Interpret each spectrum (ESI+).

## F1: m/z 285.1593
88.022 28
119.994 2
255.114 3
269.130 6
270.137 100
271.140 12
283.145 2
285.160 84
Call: Ion C17H21N2O2+, likely [M+H]+ of C17H20N2O2; structure open. Estimated probability 0.76. It comes off at 12.5 min.
Annotated peaks: 269.130 = C16H17N2O2+ (CH4 lost); 270.137 = C16H18N2O2+•; 285.160 = C17H21N2O2+ precursor

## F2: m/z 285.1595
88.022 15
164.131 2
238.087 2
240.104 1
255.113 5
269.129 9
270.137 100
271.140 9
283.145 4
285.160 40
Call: Ion C17H21N2O2+, likely [M+H]+ of C17H20N2O2; structure open. Estimated probability 0.76. It comes off at 12.5 min.
Annotated peaks: 269.129 = C16H17N2O2+ (CH4 lost); 270.137 = C16H18N2O2+•; 285.160 = C17H21N2O2+ precursor

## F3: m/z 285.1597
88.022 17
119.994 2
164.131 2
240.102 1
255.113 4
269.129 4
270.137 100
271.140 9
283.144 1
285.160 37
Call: Ion C17H21N2O2+, likely [M+H]+ of C17H20N2O2; structure open. Estimated probability 0.76. It comes off at 12.5 min.
Annotated peaks: 270.137 = C16H18N2O2+•; 285.160 = C17H21N2O2+ precursor

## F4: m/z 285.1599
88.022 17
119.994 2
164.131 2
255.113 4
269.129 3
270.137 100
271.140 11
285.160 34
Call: Ion C17H21N2O2+, likely [M+H]+ of C17H20N2O2; structure open. Estimated probability 0.76. It comes off at 12.5 min.
Annotated peaks: 270.137 = C16H18N2O2+•; 285.160 = C17H21N2O2+ precursor

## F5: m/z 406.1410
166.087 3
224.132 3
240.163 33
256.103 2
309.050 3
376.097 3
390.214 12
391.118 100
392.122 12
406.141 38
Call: Tentative formulas, best first: C22H20N3O5+ (58% of fragment height). It comes off at 12.5 min.

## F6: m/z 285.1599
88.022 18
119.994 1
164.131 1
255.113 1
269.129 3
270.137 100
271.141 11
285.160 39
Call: Ion C17H21N2O2+, likely [M+H]+ of C17H20N2O2; structure open. Estimated probability 0.76. It comes off at 12.5 min.
Annotated peaks: 270.137 = C16H18N2O2+•; 285.160 = C17H21N2O2+ precursor

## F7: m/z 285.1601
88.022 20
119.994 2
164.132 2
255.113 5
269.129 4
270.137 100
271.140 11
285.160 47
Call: Ion C17H21N2O2+, likely [M+H]+ of C17H20N2O2; structure open. Estimated probability 0.76. It comes off at 12.5 min.
Annotated peaks: 270.137 = C16H18N2O2+•; 285.160 = C17H21N2O2+ precursor

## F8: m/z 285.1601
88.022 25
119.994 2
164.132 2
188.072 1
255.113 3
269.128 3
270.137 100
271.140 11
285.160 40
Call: Ion C17H21N2O2+, likely [M+H]+ of C17H20N2O2; structure open. Estimated probability 0.76. It comes off at 12.5 min.
Annotated peaks: 270.137 = C16H18N2O2+•; 285.160 = C17H21N2O2+ precursor

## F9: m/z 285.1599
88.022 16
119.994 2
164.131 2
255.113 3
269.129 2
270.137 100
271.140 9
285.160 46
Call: Ion C17H21N2O2+, likely [M+H]+ of C17H20N2O2; structure open. Estimated probability 0.76. It comes off at 12.5 min.
Annotated peaks: 270.137 = C16H18N2O2+•; 285.160 = C17H21N2O2+ precursor

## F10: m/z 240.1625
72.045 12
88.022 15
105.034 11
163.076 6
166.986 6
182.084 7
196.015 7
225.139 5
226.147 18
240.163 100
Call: Unassigned. It comes off at 12.6 min.

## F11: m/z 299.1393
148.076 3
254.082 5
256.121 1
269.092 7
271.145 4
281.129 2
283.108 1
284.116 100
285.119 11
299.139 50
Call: Ion C17H19N2O3+, likely [M+H]+ of C17H18N2O3; structure open. It comes off at 12.6 min.

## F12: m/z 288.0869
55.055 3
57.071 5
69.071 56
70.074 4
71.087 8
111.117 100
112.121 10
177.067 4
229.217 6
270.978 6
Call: Best ion formula, uncertain: C15H14NO5+. This ion alone may not settle the call. Much of the strong signal is not assigned to this ion. It comes off at 12.6 min.

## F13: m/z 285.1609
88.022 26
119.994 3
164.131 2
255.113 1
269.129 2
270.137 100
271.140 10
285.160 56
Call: Ion C17H21N2O2+, likely [M+H]+ of C17H20N2O2; structure open. Estimated probability 0.76. It comes off at 12.6 min.
Annotated peaks: 270.137 = C16H18N2O2+•; 285.160 = C17H21N2O2+ precursor

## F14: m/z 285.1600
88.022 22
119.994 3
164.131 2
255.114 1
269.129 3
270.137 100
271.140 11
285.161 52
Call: Ion C17H21N2O2+, likely [M+H]+ of C17H20N2O2; structure open. Estimated probability 0.76. It comes off at 12.6 min.
Annotated peaks: 270.137 = C16H18N2O2+•; 285.161 = C17H21N2O2+ precursor

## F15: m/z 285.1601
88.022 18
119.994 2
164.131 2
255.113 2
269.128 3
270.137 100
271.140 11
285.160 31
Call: Ion C17H21N2O2+, likely [M+H]+ of C17H20N2O2; structure open. Estimated probability 0.76. It comes off at 12.7 min.
Annotated peaks: 270.137 = C16H18N2O2+•; 285.160 = C17H21N2O2+ precursor

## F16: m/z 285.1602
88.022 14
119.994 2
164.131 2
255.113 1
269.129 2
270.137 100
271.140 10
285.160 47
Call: Ion C17H21N2O2+, likely [M+H]+ of C17H20N2O2; structure open. Estimated probability 0.76. It comes off at 12.7 min.
Annotated peaks: 270.137 = C16H18N2O2+•; 285.160 = C17H21N2O2+ precursor

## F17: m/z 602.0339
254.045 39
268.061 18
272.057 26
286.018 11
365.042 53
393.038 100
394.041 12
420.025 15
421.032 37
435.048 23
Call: Tentative formulas, best first: C15H24NO20S2+ (100% of fragment height). Assuming C15H24NO20S2+: peaks explained: 420.025 C14H14NO12S+, 393.038 C10H17O14S+, 365.042 C9H17O13S+, 286.018 C14H8NO4S+, 272.057 C14H10NO5+, 268.061 C15H10NO4+, 254.045 C14H8NO4+. It comes off at 12.7 min.

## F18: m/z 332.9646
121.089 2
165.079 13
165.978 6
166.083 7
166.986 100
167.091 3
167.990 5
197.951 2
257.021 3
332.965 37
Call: Possibly a dimer of the ion at 166.986. Tentative formulas, best first: C10H6FN2O6S2+ (64% of fragment height). Top candidate: [M+H]+ of C10H5FN2O6S2. It comes off at 12.7 min.

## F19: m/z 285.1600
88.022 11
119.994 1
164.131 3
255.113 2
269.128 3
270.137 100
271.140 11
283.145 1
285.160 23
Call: Ion C17H21N2O2+, likely [M+H]+ of C17H20N2O2; structure open. Estimated probability 0.76. It comes off at 12.7 min.
Annotated peaks: 270.137 = C16H18N2O2+•; 285.160 = C17H21N2O2+ precursor

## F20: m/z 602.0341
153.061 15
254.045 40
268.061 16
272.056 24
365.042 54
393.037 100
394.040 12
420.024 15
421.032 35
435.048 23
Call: Tentative formulas, best first: C15H24NO20S2+ (100% of fragment height). Assuming C15H24NO20S2+: peaks explained: 393.037 C10H17O14S+, 365.042 C9H17O13S+, 272.056 C14H10NO5+, 268.061 C15H10NO4+. It comes off at 12.7 min.

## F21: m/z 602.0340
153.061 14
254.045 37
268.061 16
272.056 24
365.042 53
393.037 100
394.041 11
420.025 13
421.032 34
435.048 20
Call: Tentative formulas, best first: C15H24NO20S2+ (100% of fragment height). Assuming C15H24NO20S2+: fragments: 420.025 C14H14NO12S+, 393.037 C10H17O14S+, 365.042 C9H17O13S+, 272.056 C14H10NO5+, 268.061 C15H10NO4+, 254.045 C14H8NO4+. It comes off at 12.7 min.

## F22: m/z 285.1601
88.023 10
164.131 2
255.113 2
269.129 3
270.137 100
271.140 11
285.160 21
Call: Ion C17H21N2O2+, likely [M+H]+ of C17H20N2O2; structure open. Estimated probability 0.76. It comes off at 12.7 min.
Annotated peaks: 270.137 = C16H18N2O2+•; 285.160 = C17H21N2O2+ precursor

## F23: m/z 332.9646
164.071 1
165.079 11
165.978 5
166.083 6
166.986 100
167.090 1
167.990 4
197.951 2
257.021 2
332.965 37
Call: Possibly a dimer of the ion at 166.986. Tentative formulas, best first: C10H6FN2O6S2+ (59% of fragment height). Top candidate: [M+H]+ of C10H5FN2O6S2. It comes off at 12.7 min.

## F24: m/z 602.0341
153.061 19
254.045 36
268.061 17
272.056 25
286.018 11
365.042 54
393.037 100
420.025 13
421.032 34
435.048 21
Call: Tentative formulas, best first: C15H24NO20S2+ (100% of fragment height). Assuming C15H24NO20S2+: fragments: 420.025 C14H14NO12S+, 393.037 C10H17O14S+, 365.042 C9H17O13S+, 286.018 C14H8NO4S+, 272.056 C14H10NO5+, 268.061 C15H10NO4+, 254.045 C14H8NO4+. It comes off at 12.7 min.

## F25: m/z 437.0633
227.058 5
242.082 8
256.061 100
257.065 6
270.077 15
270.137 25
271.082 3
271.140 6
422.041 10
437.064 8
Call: Tentative formulas, best first: C16H18N2NaO9S+ (80% of fragment height). It comes off at 12.7 min.

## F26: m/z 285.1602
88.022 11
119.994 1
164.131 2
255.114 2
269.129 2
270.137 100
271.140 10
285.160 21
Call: Ion C17H21N2O2+, likely [M+H]+ of C17H20N2O2; structure open. Estimated probability 0.76. It comes off at 12.7 min.
Annotated peaks: 270.137 = C16H18N2O2+•; 285.160 = C17H21N2O2+ precursor

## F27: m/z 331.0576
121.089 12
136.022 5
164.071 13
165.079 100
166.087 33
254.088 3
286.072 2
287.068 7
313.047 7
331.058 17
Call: Best ion formula, uncertain: C16H15N2O2S2+. Estimated probability 0.51. It comes off at 12.7 min.
Annotated peaks: 121.089 = C8H11N+•; 136.022 = C7H6NS+ (C9H9NO2S lost); 164.071 = C9H10NO2+ (C7H5NS2 lost); 165.079 = C9H11NO2+•; 331.058 = C16H15N2O2S2+ precursor

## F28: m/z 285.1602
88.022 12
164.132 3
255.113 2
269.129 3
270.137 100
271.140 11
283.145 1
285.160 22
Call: Ion C17H21N2O2+, likely [M+H]+ of C17H20N2O2; structure open. Estimated probability 0.76. It comes off at 12.7 min.
Annotated peaks: 270.137 = C16H18N2O2+•; 285.160 = C17H21N2O2+ precursor

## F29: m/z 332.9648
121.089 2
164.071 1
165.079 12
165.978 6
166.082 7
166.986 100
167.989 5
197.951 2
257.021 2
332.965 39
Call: Possibly a dimer of the ion at 166.986. Tentative formulas, best first: C10H6FN2O6S2+ (62% of fragment height). Top candidate: [M+H]+ of C10H5FN2O6S2. It comes off at 12.7 min.

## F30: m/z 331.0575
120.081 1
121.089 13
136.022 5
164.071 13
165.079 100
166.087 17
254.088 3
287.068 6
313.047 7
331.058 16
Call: Best ion formula, uncertain: C16H15N2O2S2+. Estimated probability 0.51. It comes off at 12.7 min.
Annotated peaks: 121.089 = C8H11N+•; 136.022 = C7H6NS+ (C9H9NO2S lost); 164.071 = C9H10NO2+ (C7H5NS2 lost); 165.079 = C9H11NO2+•; 287.068 = C15H15N2S2+ (CO2 lost); 313.047 = C16H13N2OS2+ (H2O lost); 331.058 = C16H15N2O2S2+ precursor

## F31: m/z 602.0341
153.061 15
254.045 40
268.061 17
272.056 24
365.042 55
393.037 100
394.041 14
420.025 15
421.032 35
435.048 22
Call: Tentative formulas, best first: C15H24NO20S2+ (100% of fragment height). Assuming C15H24NO20S2+: main product ions: 420.025 C14H14NO12S+, 393.037 C10H17O14S+, 365.042 C9H17O13S+, 272.056 C14H10NO5+, 268.061 C15H10NO4+, 254.045 C14H8NO4+. It comes off at 12.7 min.

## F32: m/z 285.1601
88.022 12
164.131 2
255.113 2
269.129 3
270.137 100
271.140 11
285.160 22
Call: Ion C17H21N2O2+, likely [M+H]+ of C17H20N2O2; structure open. Estimated probability 0.76. It comes off at 12.7 min.
Annotated peaks: 270.137 = C16H18N2O2+•; 285.160 = C17H21N2O2+ precursor

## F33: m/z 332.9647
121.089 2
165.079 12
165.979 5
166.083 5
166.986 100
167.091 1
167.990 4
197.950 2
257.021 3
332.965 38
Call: Possibly a dimer of the ion at 166.986. Tentative formulas, best first: C10H6FN2O6S2+ (59% of fragment height). It comes off at 12.7 min.

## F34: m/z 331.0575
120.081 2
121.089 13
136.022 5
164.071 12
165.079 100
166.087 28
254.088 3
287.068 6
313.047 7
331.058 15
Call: Best ion formula, uncertain: C16H15N2O2S2+. Estimated probability 0.51. It comes off at 12.7 min.
Annotated peaks: 121.089 = C8H11N+•; 136.022 = C7H6NS+ (C9H9NO2S lost); 164.071 = C9H10NO2+ (C7H5NS2 lost); 165.079 = C9H11NO2+•; 287.068 = C15H15N2S2+ (CO2 lost); 313.047 = C16H13N2OS2+ (H2O lost); 331.058 = C16H15N2O2S2+ precursor

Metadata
Source given for the study: environmental samples
Method: hydroxyl derivatization
Project: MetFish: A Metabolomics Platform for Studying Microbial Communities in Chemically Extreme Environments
